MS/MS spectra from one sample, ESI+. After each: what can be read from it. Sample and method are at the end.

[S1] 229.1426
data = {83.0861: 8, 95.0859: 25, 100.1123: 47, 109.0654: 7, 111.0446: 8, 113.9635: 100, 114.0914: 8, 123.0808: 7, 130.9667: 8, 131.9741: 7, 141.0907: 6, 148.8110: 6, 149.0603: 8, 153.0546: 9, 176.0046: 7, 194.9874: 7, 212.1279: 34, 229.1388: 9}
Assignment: Tentative composition C12H21O4+. This scan alone may not settle the call. Some main peaks are unassigned, so the spectrum may be mixed. Retention time: 3.6 min.

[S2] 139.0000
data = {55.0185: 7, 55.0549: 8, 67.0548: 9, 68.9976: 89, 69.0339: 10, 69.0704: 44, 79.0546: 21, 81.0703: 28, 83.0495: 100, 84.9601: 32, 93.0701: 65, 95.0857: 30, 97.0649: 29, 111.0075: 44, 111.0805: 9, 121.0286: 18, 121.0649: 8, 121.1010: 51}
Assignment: Tentative composition C6H3O4+. Some main peaks are unassigned, so the spectrum may be mixed. Retention time: 3.6 min.

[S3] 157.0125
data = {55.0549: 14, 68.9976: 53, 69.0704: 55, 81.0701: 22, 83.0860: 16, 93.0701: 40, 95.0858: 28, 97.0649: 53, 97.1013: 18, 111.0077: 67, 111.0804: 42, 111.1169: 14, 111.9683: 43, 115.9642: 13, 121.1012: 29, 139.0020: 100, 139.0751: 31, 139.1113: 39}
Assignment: Composition C6H5O5+; not identified further. May be an in-source fragment. Some main peaks are unassigned, so the spectrum may be mixed. Retention time: 3.6 min.

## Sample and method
Listed for the study as a whole: Bacteria, Fungi
Mass spectrometer: Q Exactive Plus
Preparation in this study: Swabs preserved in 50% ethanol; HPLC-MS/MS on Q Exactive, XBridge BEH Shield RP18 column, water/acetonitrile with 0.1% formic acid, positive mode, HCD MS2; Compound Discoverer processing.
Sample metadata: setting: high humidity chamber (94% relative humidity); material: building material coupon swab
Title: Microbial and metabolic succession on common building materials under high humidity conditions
